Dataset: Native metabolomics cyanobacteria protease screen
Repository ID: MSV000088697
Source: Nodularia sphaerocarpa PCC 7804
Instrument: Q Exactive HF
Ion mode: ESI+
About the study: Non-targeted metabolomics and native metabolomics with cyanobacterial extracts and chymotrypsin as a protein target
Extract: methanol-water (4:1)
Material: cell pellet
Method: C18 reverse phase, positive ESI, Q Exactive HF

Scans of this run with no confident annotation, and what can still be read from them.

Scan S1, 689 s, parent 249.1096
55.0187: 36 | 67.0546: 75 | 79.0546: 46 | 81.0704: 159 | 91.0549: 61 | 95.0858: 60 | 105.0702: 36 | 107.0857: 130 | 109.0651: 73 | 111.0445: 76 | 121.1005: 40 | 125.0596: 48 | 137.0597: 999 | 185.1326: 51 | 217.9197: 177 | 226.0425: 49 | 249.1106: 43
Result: Tentative composition C12H18NaO4+.
Assigned peaks: 67.0546 = C5H7+ loss of C7H11NaO4; 79.0546 = C6H7+ loss of C6H11NaO4; 81.0704 = C6H9+ loss of C6H9NaO4; 91.0549 = C7H7+ loss of C5H11NaO4; 95.0858 = C7H11+ loss of C5H7NaO4; 107.0857 = C8H11+ loss of C4H7NaO4; 109.0651 = C7H9O+ loss of C5H9NaO3; 111.0445 = C6H7O2+ loss of C6H11NaO2; 125.0596 = C7H9O2+ loss of C5H9NaO2; 137.0597 = C8H9O2+ loss of C4H9NaO2; 249.1106 = C12H18NaO4+ (precursor)

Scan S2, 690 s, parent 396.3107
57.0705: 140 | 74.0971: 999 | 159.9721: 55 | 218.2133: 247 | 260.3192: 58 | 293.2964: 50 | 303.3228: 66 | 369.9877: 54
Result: Ion formula C23H42NO4+; adduct and structure open. This scan alone may not settle the call.
Assigned peaks: 57.0705 = C4H9+; 74.0971 = C4H12N+

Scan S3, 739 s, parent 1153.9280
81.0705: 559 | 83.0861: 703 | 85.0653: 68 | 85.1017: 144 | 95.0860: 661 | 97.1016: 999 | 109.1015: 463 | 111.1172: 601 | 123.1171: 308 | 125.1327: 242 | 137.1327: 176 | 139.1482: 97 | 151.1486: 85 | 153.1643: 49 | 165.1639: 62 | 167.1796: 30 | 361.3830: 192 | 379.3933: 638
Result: Tentative composition C64H129O16+.
Assigned peaks: 81.0705 = C6H9+; 83.0861 = C6H11+; 85.0653 = C5H9O+; 85.1017 = C6H13+; 95.0860 = C7H11+; 97.1016 = C7H13+; 109.1015 = C8H13+; 111.1172 = C8H15+; 123.1171 = C9H15+; 125.1327 = C9H17+; 137.1327 = C10H17+; 139.1482 = C10H19+; 151.1486 = C11H19+; 153.1643 = C11H21+; 165.1639 = C12H21+; 361.3830 = C26H49+; 379.3933 = C26H51O+
Ranked candidates for C32H64O8 [2M+H]+: CC(O)CCCCCCCCCCCCCCCCCCCCCC(O)CCOC1OC(CO)C(O)C(O)C1O (0.30); not listed (0.70)

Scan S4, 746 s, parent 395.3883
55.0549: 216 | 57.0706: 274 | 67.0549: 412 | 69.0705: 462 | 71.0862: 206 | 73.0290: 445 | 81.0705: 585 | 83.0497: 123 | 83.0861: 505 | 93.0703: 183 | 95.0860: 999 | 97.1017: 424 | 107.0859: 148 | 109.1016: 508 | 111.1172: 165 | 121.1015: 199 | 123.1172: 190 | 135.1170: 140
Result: Tentatively the lipid FA 26:1 (C26H50O2, [M+H]+).
Assigned peaks: 55.0549 = C4H7+; 57.0706 = C4H9+; 67.0549 = C5H7+; 69.0705 = C5H9+; 71.0862 = C5H11+; 73.0290 = C3H5O2+; 81.0705 = C6H9+; 83.0497 = C5H7O+; 83.0861 = C6H11+; 93.0703 = C7H9+; 95.0860 = C7H11+; 97.1017 = C7H13+; 107.0859 = C8H11+; 109.1016 = C8H13+; 111.1172 = C8H15+; 121.1015 = C9H13+; 123.1172 = C9H15+; 135.1170 = C10H15+

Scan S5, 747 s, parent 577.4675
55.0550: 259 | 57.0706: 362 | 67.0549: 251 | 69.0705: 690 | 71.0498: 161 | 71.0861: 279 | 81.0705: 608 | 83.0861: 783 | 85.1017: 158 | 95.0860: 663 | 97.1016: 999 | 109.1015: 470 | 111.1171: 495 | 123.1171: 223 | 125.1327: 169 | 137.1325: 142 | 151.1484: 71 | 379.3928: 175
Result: Likely CC(O)CCCCCCCCCCCCCCCCCCCCCC(O)CCOC1OC(CO)C(O)C(O)C1O or a close isomer (C32H64O8, [M+H]+).
Assigned peaks: 55.0550 = C4H7+; 57.0706 = C4H9+; 67.0549 = C5H7+; 69.0705 = C5H9+; 71.0498 = C4H7O+; 71.0861 = C5H11+; 81.0705 = C6H9+; 83.0861 = C6H11+; 85.1017 = C6H13+; 95.0860 = C7H11+; 97.1016 = C7H13+; 109.1015 = C8H13+; 111.1171 = C8H15+; 123.1171 = C9H15+; 125.1327 = C9H17+; 137.1325 = C10H17+; 151.1484 = C11H19+
Ranked candidates for C32H64O8 [M+H]+: CC(O)CCCCCCCCCCCCCCCCCCCCCC(O)CCOC1OC(CO)C(O)C(O)C1O (0.48); not listed (0.52)

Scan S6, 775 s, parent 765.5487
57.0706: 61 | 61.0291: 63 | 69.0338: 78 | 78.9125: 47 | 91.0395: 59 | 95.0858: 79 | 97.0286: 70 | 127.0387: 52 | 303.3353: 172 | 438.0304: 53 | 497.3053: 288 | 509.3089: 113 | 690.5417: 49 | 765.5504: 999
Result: Low-mass fragments fit 97.0286 C5H5O2+, 95.0858 C7H11+, 91.0395 C3H7O3+, 69.0338 C4H5O+.

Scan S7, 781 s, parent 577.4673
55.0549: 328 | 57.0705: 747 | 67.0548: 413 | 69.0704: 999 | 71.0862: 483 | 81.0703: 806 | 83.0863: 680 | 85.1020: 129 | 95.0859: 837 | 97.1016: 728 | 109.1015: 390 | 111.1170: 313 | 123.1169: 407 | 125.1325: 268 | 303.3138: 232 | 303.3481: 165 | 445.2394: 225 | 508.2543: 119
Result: Likely CC(O)CCCCCCCCCCCCCCCCCCCCCC(O)CCOC1OC(CO)C(O)C(O)C1O or a close isomer (C32H64O8, [M+H]+).
Assigned peaks: 55.0549 = C4H7+; 57.0705 = C4H9+; 67.0548 = C5H7+; 69.0704 = C5H9+; 71.0862 = C5H11+; 81.0703 = C6H9+; 83.0863 = C6H11+; 85.1020 = C6H13+; 95.0859 = C7H11+; 97.1016 = C7H13+; 109.1015 = C8H13+; 111.1170 = C8H15+; 123.1169 = C9H15+; 125.1325 = C9H17+
Ranked candidates for C32H64O8 [M+H]+: CC(O)CCCCCCCCCCCCCCCCCCCCCC(O)CCOC1OC(CO)C(O)C(O)C1O (0.47); not listed (0.53)

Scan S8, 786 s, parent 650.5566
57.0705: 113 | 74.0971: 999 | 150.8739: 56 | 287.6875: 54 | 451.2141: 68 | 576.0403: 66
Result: Low-mass fragments fit 74.0971 C4H12N+, 57.0705 C4H9+. Formula candidates: C36H76NO8+ (58% of fragment height).

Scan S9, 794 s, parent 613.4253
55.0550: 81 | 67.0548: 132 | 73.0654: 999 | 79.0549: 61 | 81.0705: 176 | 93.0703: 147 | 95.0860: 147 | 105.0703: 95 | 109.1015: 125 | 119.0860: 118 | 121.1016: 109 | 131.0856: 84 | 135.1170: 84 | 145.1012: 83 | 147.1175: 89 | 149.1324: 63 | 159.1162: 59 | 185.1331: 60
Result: Formula candidates: C41H57O4+ (89% of fragment height). If right, neutral C41H56O4, [M+H]+. Under C41H57O4+: main product ions: 185.1331 C14H17+, 149.1324 C11H17+, 147.1175 C11H15+, 145.1012 C11H13+, 135.1170 C10H15+, 131.0856 C10H11+, 121.1016 C9H13+, 119.0860 C9H11+, 109.1015 C8H13+, 105.0703 C8H9+, 95.0860 C7H11+, 93.0703 C7H9+, 81.0705 C6H9+, 79.0549 C6H7+, 73.0654 C4H9O+, 67.0548 C5H7+, 55.0550 C4H7+.

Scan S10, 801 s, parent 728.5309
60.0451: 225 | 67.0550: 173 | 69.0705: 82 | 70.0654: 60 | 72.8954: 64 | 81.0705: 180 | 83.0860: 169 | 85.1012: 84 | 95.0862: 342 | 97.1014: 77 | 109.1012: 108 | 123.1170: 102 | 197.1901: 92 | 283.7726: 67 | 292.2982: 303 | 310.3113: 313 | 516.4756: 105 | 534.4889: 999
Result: Tentative composition C40H74NO10+.
Assigned peaks: 60.0451 = C2H6NO+; 67.0550 = C5H7+; 69.0705 = C5H9+; 70.0654 = C4H8N+; 81.0705 = C6H9+; 83.0860 = C6H11+; 85.1012 = C6H13+; 95.0862 = C7H11+; 97.1014 = C7H13+; 109.1012 = C8H13+; 123.1170 = C9H15+; 197.1901 = C13H25O+; 310.3113 = C20H40NO+; 534.4889 = C34H64NO3+ loss of C6H10O7

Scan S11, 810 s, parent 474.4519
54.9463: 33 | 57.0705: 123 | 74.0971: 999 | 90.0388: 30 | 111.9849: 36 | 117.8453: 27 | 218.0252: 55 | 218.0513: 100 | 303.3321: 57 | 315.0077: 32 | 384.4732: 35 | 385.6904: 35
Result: Formula candidates: C28H60NO4+ (40% of fragment height). Under C28H60NO4+: peaks explained: 74.0971 C4H12N+, 57.0705 C4H9+.

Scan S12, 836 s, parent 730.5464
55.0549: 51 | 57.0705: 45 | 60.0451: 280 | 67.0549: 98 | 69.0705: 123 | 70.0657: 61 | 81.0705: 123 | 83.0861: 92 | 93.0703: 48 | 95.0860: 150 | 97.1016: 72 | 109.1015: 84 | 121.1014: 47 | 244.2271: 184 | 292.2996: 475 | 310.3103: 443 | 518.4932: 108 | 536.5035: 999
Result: Tentatively CCCCCCC=CCCCCCCCCCC(O)C(COC1OC(C(=O)O)C(O)C(O)C1O)NC(=O)C(O)CCCCCCCCCCCC or a related isomer (C40H75NO10, [M+H]+). Likely class: Sphingolipids.
Assigned peaks: 55.0549 = C4H7+; 57.0705 = C4H9+; 60.0451 = C2H6NO+; 67.0549 = C5H7+; 69.0705 = C5H9+; 70.0657 = C4H8N+; 81.0705 = C6H9+; 83.0861 = C6H11+; 93.0703 = C7H9+; 95.0860 = C7H11+; 97.1016 = C7H13+; 109.1015 = C8H13+; 121.1014 = C9H13+; 244.2271 = C14H30NO2+; 310.3103 = C20H40NO+; 518.4932 = C34H64NO2+; 536.5035 = C34H66NO3+ loss of C6H10O7
Ranked candidates for C40H75NO10 [M+H]+: CCCCCCC=CCCCCCCCCCC(O)C(COC1OC(C(=O)O)C(O)C(O)C1O)NC(=O)C(O)CCCCCCCCCCCC (0.69); not listed (0.31)

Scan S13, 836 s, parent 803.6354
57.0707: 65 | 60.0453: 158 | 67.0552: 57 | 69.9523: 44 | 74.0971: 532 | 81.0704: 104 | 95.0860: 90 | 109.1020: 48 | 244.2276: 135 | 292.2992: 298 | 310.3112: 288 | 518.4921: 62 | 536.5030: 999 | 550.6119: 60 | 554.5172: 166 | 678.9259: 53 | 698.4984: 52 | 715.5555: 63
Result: Low-mass fragments fit 95.0860 C7H11+, 81.0704 C6H9+, 74.0971 C4H12N+.

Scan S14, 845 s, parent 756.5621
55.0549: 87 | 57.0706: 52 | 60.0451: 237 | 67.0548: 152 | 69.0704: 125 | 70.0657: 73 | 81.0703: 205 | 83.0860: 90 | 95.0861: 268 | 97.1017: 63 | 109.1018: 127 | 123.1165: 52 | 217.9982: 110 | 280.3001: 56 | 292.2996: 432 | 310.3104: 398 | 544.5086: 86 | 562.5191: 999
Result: Tentatively CCCCC=CCCCCCCCCC(O)C(=O)NC(COC1OC(C(=O)O)C(O)C(O)C1O)C(O)CCCCCCCCCC=CCCCCCC or a related isomer (C42H77NO10, [M+H]+).
Assigned peaks: 55.0549 = C4H7+; 57.0706 = C4H9+; 60.0451 = C2H6NO+; 67.0548 = C5H7+; 69.0704 = C5H9+; 70.0657 = C4H8N+; 81.0703 = C6H9+; 83.0860 = C6H11+; 95.0861 = C7H11+; 97.1017 = C7H13+; 109.1018 = C8H13+; 123.1165 = C9H15+; 280.3001 = C19H38N+; 310.3104 = C20H40NO+; 544.5086 = C36H66NO2+; 562.5191 = C36H68NO3+ loss of C6H10O7
Ranked candidates for C42H77NO10 [M+H]+: CCCCC=CCCCCCCCCC(O)C(=O)NC(COC1OC(C(=O)O)C(O)C(O)C1O)C(O)CCCCCCCCCC=CCCCCCC (0.19); not listed (0.81)

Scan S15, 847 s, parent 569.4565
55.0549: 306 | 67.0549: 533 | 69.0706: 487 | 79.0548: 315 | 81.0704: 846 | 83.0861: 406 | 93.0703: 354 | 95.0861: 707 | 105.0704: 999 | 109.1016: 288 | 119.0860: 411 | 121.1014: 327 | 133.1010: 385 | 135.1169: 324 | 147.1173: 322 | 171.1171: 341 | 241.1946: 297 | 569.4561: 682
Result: Tentative composition C37H61O4+.
Assigned peaks: 55.0549 = C4H7+; 67.0549 = C5H7+; 69.0706 = C5H9+; 79.0548 = C6H7+; 81.0704 = C6H9+; 83.0861 = C6H11+; 93.0703 = C7H9+; 95.0861 = C7H11+; 105.0704 = C8H9+; 109.1016 = C8H13+; 119.0860 = C9H11+; 121.1014 = C9H13+; 133.1010 = C10H13+; 135.1169 = C10H15+; 147.1173 = C11H15+; 171.1171 = C13H15+; 569.4561 = C37H61O4+ (precursor)

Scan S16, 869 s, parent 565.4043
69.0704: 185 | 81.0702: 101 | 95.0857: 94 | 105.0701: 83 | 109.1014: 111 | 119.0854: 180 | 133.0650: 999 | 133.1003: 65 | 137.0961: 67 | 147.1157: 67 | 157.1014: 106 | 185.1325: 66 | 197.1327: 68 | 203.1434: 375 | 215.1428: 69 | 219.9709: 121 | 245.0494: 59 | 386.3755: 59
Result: [M+H]+ of C40H52O2, probably Canthaxanthin (Euglenanone), CC(C=CC=C(C)C=CC1=C(C)C(=O)CCC1(C)C)=CC=CC=C(C)C=CC=C(C)C=CC1=C(C)C(=O)CCC1(C)C.
Assigned peaks: 69.0704 = C5H9+; 81.0702 = C6H9+; 95.0857 = C7H11+; 105.0701 = C8H9+; 109.1014 = C8H13+; 119.0854 = C9H11+; 133.0650 = C9H9O+; 137.0961 = C9H13O+ from *C1=C(C)C(=O)CCC1(C)C; 157.1014 = C12H13+; 185.1325 = C14H17+; 197.1327 = C15H17+; 203.1434 = C14H19O+ from *C=C(C)C=CC1=C(C)C(=O)CCC1(C)C; 215.1428 = C15H19O+
Ranked candidates for C40H52O2 [M+H]+: Canthaxanthin (Euglenanone), CC(C=CC=C(C)C=CC1=C(C)C(=O)CCC1(C)C)=CC=CC=C(C)C=CC=C(C)C=CC1=C(C)C(=O)CCC1(C)C (0.70); CC(C=CC=C(C)C=CC1=CC(=O)C(C)CC1(C)C)=CC=CC=C(C)C=CC=C(C)C=CC1=C(C)C(=O)CCC1(C)C (0.05); CC(C=CC=C(C)C=CC1=C(C)C(=O)CCC1(C)C)=CC=CC=C(C)C=CC=C(C)C=CC1C=C(C)C(=O)CC1(C)C (0.03); not listed (0.22)

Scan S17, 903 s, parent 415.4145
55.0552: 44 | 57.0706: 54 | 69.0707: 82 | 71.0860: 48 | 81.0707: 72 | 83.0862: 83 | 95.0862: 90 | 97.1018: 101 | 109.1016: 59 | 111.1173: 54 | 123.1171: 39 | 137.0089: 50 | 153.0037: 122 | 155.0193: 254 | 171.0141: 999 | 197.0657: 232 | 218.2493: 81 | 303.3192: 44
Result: Low-mass fragments fit 111.1173 C8H15+, 109.1016 C8H13+, 97.1018 C7H13+, 95.0862 C7H11+, 83.0862 C6H11+.

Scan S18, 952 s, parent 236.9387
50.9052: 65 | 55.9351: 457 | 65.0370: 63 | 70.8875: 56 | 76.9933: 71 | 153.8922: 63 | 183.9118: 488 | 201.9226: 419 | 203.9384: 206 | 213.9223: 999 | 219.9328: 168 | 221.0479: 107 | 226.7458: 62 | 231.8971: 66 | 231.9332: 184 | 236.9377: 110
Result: Reads as inorganic or metal-containing ion.
